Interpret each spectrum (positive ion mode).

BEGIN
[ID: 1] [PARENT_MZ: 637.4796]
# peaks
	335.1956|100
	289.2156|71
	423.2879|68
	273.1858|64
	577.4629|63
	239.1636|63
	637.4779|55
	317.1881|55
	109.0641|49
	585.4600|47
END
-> No confident formula. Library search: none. Elutes at 14.5 min.

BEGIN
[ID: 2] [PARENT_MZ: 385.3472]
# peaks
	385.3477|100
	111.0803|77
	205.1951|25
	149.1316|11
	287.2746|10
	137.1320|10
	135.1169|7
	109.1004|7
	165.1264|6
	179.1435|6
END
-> Likely formula C27H44O ([M+H]+, ion C27H45O+). Elutes at 14.5 min.
Fragment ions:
  385.3477: C27H45O+ precursor
  205.1951: C15H25+
  179.1435: C12H19O+
  165.1264: C11H17O+
  149.1316: C11H17+
  137.1320: C10H17+
  135.1169: C10H15+
  111.0803: C7H11O+
  109.1004: C8H13+

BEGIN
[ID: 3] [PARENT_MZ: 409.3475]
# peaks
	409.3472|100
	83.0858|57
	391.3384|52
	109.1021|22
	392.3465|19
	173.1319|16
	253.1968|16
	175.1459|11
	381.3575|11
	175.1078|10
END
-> Ion formula probably C29H45O+. May be an in-source fragment. Elutes at 14.6 min.

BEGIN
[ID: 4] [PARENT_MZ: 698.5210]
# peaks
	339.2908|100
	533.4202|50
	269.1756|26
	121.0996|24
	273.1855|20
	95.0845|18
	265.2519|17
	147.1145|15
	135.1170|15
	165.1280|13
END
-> Ion formula probably C39H72NO9+. Elutes at 14.6 min.
Fragment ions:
  533.4202: C33H57O5+
  339.2908: C24H37N+•
  273.1855: C18H25O2+
  269.1756: C18H23NO+•
  265.2519: C18H33O+
  165.1280: C11H17O+
  135.1170: C10H15+
  95.0845: C7H11+

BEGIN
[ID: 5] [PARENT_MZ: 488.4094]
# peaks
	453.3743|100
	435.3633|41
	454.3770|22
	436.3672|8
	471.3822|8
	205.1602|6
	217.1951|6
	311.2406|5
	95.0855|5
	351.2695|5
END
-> Ion formula probably C31H54NO3+. This scan alone may not settle the call. Elutes at 14.6 min.

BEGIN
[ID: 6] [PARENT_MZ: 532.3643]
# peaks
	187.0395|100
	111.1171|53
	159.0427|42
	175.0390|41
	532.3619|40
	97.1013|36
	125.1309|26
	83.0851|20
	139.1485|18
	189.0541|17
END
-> Low-mass fragments fit 139.1485 C10H19+, 111.1171 C8H15+, 97.1013 C7H13+, 83.0851 C6H11+. No confident formula. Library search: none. Elutes at 14.6 min.

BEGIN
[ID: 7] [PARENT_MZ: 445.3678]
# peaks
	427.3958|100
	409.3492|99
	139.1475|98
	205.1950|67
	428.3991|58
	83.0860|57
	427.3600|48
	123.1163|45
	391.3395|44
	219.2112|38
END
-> The ion is C29H49O3+. Elutes at 14.7 min.

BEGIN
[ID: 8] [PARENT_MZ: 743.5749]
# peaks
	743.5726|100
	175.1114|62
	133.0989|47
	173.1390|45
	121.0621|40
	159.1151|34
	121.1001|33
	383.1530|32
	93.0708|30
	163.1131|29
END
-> Low-mass fragments fit 173.1390 C7H17N4O+. No confident formula. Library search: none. Elutes at 14.7 min.

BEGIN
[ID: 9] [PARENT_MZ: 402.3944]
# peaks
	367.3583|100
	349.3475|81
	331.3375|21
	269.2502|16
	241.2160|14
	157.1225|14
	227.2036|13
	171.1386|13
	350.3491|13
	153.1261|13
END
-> Low-mass fragments fit 157.1225 C9H17O2+. No confident formula. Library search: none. Elutes at 14.7 min.

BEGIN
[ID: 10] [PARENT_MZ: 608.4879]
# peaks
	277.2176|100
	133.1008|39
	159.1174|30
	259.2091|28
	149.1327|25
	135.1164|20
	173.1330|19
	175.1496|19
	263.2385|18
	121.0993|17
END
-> Ion formula probably C36H66NO6+. Elutes at 14.8 min.

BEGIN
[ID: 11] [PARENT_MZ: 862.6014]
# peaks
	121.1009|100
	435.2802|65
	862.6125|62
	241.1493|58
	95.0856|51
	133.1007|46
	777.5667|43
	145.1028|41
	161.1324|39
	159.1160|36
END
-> Low-mass fragments fit 161.1324 C12H17+, 159.1160 C12H15+, 95.0856 C7H11+. No confident formula. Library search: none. Elutes at 14.8 min.

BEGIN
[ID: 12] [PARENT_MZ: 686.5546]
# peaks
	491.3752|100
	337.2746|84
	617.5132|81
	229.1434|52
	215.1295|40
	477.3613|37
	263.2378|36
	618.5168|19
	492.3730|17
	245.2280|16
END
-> No confident formula. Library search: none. Elutes at 14.8 min.

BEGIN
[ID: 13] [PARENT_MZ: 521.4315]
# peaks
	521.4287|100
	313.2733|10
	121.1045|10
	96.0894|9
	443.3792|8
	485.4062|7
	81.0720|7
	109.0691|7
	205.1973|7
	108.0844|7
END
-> Ion formula probably C31H57N2O4+. Elutes at 14.9 min.

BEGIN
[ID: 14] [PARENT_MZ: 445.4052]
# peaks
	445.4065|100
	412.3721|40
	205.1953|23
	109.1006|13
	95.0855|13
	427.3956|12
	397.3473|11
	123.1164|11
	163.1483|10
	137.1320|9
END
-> Low-mass fragments fit 163.1483 C12H19+, 137.1320 C10H17+, 123.1164 C9H15+, 109.1006 C8H13+, 95.0855 C7H11+. No confident formula. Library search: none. Elutes at 14.9 min.

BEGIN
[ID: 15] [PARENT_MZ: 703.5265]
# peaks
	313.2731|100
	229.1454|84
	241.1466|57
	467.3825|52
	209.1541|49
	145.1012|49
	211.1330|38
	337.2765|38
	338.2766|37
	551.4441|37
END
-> Low-mass fragments fit 145.1012 C11H13+. No confident formula. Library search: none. Elutes at 14.9 min.

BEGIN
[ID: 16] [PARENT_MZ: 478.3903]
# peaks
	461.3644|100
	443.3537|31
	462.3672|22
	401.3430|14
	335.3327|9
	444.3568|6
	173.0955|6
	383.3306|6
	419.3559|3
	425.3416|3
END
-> Ion formula probably C29H52NO4+. Another ion of the same compound would help confirm this. Elutes at 14.9 min.

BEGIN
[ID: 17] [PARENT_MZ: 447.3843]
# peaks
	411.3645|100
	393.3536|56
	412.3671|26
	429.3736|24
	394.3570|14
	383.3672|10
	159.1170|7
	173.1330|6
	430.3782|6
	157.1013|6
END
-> Likely formula C29H50O3 ([M+H]+, ion C29H51O3+). Elutes at 14.9 min.

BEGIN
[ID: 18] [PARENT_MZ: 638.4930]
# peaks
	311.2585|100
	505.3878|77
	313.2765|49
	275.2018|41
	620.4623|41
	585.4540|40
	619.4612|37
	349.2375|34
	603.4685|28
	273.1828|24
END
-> No confident formula. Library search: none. Elutes at 15.0 min.

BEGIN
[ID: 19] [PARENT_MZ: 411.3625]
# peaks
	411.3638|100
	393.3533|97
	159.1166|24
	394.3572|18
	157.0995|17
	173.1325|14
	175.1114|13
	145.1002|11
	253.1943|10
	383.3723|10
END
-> Low-mass fragments fit 173.1325 C13H17+, 159.1166 C12H15+, 145.1002 C11H13+. No confident formula. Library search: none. Elutes at 15.0 min.

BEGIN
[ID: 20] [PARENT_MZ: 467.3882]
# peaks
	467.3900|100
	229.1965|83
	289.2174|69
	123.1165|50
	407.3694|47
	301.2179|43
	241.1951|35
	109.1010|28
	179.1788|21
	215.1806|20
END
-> The ion is C32H51O2+. This scan alone may not settle the call. Elutes at 15.1 min.

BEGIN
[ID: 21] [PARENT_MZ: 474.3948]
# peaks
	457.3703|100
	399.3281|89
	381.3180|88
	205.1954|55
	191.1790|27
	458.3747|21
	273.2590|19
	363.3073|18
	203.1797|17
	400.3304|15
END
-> The ion is C30H52NO3+. This scan alone may not settle the call. Elutes at 15.1 min.

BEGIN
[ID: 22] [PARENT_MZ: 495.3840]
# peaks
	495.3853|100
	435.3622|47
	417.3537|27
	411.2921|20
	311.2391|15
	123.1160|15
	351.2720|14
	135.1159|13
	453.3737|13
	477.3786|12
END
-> Precursor loses C2H4O2 to 435.3622. Low-mass fragments fit 135.1159 C10H15+, 123.1160 C9H15+. No confident formula. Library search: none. Elutes at 15.1 min.

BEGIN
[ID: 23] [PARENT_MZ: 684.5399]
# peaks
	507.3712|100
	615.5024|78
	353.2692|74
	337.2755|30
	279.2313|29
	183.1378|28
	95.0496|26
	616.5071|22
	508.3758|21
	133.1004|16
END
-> Ion formula probably C39H74NO8+. This scan alone may not settle the call. Elutes at 15.1 min.
Fragment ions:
  353.2692: C21H37O4+
  337.2755: C24H35N+•
  279.2313: C18H31O2+
  183.1378: C11H19O2+
  95.0496: C6H7O+

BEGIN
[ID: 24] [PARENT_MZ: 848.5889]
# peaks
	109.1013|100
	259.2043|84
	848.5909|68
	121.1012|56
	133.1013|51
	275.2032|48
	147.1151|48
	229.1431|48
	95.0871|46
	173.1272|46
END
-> Low-mass fragments fit 109.1013 C8H13+. No confident formula. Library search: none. Elutes at 15.2 min.

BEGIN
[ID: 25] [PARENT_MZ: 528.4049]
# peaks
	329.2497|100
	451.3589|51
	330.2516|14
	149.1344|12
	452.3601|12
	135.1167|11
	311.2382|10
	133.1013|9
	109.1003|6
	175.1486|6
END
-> Ion formula probably C33H54NO4+. Elutes at 15.2 min.

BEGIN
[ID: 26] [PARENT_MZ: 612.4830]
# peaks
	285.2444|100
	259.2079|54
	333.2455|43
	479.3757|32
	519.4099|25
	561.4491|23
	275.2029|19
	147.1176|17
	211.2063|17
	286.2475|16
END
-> No confident formula. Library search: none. Elutes at 15.2 min.

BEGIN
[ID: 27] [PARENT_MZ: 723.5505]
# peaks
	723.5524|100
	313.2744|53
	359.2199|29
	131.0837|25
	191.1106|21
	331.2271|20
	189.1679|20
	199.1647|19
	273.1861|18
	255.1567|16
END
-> No confident formula. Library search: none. Elutes at 15.2 min.

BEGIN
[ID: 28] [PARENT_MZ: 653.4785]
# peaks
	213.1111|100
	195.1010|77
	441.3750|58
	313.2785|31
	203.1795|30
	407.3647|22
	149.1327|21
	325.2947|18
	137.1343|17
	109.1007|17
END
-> Low-mass fragments fit 149.1327 C11H17+, 109.1007 C8H13+. No confident formula. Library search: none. Elutes at 15.2 min.

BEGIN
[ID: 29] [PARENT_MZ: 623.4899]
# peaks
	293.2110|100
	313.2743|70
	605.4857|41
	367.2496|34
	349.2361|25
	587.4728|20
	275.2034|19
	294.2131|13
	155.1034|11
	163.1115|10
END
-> Ion formula probably C37H67O7+. This scan alone may not settle the call. Elutes at 15.2 min.
Fragment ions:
  349.2361: C21H33O4+
  313.2743: C19H37O3+
  293.2110: C18H29O3+
  163.1115: C11H15O+

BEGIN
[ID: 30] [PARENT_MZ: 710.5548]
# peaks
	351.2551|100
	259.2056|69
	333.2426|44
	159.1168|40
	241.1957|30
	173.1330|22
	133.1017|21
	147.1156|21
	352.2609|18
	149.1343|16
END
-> Low-mass fragments fit 159.1168 C12H15+. No confident formula. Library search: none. Elutes at 15.3 min.

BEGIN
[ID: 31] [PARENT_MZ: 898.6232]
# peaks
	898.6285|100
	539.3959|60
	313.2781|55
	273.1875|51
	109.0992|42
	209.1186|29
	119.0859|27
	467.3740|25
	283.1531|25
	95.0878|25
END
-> Low-mass fragments fit 119.0859 C9H11+. No confident formula. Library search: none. Elutes at 15.3 min.

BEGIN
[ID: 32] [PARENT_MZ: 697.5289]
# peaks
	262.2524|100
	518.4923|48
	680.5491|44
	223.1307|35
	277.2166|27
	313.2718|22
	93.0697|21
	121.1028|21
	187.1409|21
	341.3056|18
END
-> Ion formula probably C39H74N2O6P+. Elutes at 15.3 min.

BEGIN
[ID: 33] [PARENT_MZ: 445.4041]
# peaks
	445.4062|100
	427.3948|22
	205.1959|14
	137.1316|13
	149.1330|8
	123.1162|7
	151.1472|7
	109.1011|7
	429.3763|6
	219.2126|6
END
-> Low-mass fragments fit 151.1472 C11H19+, 137.1316 C10H17+, 123.1162 C9H15+, 109.1011 C8H13+. No confident formula. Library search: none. Elutes at 15.3 min.

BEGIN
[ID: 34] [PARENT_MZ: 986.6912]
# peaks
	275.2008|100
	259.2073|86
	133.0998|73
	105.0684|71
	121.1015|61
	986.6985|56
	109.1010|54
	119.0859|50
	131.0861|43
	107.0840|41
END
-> Low-mass fragments fit 119.0859 C9H11+, 109.1010 C8H13+. No confident formula. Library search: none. Elutes at 15.3 min.

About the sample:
Sample origin: Euphorbia segetalis
MS platform: Maxis II q-TOF
Preparation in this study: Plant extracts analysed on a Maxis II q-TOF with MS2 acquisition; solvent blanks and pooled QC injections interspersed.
Dataset: Various plant parts
